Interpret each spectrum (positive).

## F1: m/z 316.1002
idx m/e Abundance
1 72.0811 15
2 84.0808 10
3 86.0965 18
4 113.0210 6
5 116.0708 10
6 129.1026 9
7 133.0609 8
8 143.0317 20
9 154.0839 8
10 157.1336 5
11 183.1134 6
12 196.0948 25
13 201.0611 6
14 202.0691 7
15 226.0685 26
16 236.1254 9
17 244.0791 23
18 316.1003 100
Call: Neutral losses: C8H13NO5 to 113.0210. Likely N-Acetylmuramic Acid, CC(=O)NC1C(O)OC(CO)C(O)C1OC(C)C(=O)O (C11H19NO8, [M+Na]+). Likely class: Organooxygen compounds. This scan alone may not settle the call. Retention time: 0.4 min.
Structure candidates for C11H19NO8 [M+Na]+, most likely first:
N-Acetylmuramic Acid, CC(=O)NC1C(O)OC(CO)C(O)C1OC(C)C(=O)O: 85%
none of these: 15%

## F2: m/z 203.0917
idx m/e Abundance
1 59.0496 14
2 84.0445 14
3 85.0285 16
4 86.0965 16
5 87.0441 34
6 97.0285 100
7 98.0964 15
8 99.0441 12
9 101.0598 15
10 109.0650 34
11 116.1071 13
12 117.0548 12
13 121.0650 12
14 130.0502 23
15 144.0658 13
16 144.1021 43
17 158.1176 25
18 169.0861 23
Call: Small ions: 169.0861 C9H13O3+, 130.0502 C5H8NO3+, 109.0650 C7H9O+, 101.0598 C5H9O2+, 98.0964 C6H12N+, 97.0285 C5H5O2+, 87.0441 C4H7O2+, 85.0285 C4H5O2+. Retention time: 0.5 min.

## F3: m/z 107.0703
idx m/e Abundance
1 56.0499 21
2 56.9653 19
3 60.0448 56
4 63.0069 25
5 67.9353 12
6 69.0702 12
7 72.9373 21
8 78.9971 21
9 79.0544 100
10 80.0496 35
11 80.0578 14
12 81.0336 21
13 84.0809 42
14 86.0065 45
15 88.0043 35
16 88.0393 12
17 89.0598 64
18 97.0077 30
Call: Neutral losses: H2O to 89.0598. Small ions: 89.0598 C4H9O2+, 84.0809 C5H10N+, 69.0702 C5H9+, 60.0448 C2H6NO+, 56.0499 C3H6N+. Often a marker: 89.0598 (polyethylene glycol unit), 84.0809 (lysine or pipecolate immonium); isomers are possible. Retention time: 0.3 min.

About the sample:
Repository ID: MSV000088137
